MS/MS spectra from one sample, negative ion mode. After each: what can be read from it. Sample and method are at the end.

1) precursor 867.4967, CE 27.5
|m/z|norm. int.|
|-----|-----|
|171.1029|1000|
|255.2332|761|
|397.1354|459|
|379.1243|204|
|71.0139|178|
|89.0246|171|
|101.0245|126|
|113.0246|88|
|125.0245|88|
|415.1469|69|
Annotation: Ion formula probably C42H75O18-. (p = 0.81).
Peak assignments: 71.0139 = C3H3O2-; 89.0246 = C3H5O3-; 101.0245 = C4H5O3-; 113.0246 = C5H5O3-; 125.0245 = C6H5O3-; 171.1029 = C9H15O3-; 255.2332 = C16H31O2-; 379.1243 = C15H23O11-; 397.1354 = C15H25O12-; 415.1469 = C15H27O13-

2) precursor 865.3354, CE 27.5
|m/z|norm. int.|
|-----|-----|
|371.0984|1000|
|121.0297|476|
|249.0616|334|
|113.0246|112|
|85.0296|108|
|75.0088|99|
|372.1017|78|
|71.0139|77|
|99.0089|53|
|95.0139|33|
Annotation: By mass alone: 113.0246 C5H5O3-, 99.0089 C4H3O3-, 85.0296 C4H5O2-, 75.0088 C2H3O3-, 71.0139 C3H3O2-.

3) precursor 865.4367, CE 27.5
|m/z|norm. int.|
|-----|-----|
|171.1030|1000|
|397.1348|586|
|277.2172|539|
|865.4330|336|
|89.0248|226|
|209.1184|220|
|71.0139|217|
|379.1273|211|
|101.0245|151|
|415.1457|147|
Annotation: By mass alone: 171.1030 C9H15O3-, 101.0245 C4H5O3-, 89.0248 C3H5O3-, 71.0139 C3H3O2-. Often a marker: 89.0248 (lactate); isomers are possible.

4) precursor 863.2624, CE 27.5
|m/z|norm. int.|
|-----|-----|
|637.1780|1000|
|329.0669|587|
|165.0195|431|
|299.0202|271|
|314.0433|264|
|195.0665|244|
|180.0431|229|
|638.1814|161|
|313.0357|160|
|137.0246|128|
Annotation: Ion formula probably C40H47O21-. (p = 0.50).
Peak assignments: 137.0246 = C7H5O3-; 165.0195 = C8H5O4-; 180.0431 = C9H8O4-•; 195.0665 = C10H11O4-; 313.0357 = C16H9O7-; 314.0433 = C16H10O7-•; 329.0669 = C17H13O7-; 637.1780 = C29H33O16-

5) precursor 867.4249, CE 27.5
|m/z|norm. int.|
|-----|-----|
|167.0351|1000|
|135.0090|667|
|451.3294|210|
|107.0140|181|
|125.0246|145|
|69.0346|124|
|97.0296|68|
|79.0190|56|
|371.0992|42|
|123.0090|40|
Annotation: By mass alone: 125.0246 C6H5O3-, 97.0296 C5H5O2-, 79.0190 C5H3O-, 69.0346 C4H5O-.

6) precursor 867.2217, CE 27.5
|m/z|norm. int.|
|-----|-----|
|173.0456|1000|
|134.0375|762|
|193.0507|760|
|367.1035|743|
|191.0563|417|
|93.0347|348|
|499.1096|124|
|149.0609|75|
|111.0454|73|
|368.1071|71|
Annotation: Ion formula probably C38H43O23-. (p = 0.60).
Peak assignments: 93.0347 = C6H5O-; 111.0454 = C6H7O2-; 134.0375 = C8H6O2-•; 149.0609 = C9H9O2-; 173.0456 = C7H9O5-; 191.0563 = C7H11O6-; 193.0507 = C10H9O4-; 367.1035 = C17H19O9-; 499.1096 = C21H23O14-

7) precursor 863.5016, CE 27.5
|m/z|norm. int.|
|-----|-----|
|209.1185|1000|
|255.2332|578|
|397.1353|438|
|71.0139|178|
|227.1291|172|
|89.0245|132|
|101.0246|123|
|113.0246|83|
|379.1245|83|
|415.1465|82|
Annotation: Ion formula probably C43H75O17-. (p = 0.62).
Peak assignments: 71.0139 = C3H3O2-; 89.0245 = C3H5O3-; 101.0246 = C4H5O3-; 113.0246 = C5H5O3-; 209.1185 = C12H17O3-; 227.1291 = C12H19O4-; 255.2332 = C16H31O2-; 379.1245 = C15H23O11-; 397.1353 = C15H25O12-; 415.1465 = C15H27O13-

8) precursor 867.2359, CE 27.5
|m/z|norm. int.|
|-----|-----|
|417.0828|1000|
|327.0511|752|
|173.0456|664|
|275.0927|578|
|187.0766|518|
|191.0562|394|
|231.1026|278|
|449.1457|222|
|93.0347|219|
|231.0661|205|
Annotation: By mass alone: 173.0456 C7H9O5-, 93.0347 C6H5O-. Often a marker: 93.0347 (phenolate); isomers are possible.

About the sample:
Organism listed for the study: Phyllostachys edulis
Mass spectrometer: Q Exactive
Project: Reference metabolome of Phyllostachys edulis, several tissues, redundant spectra removed
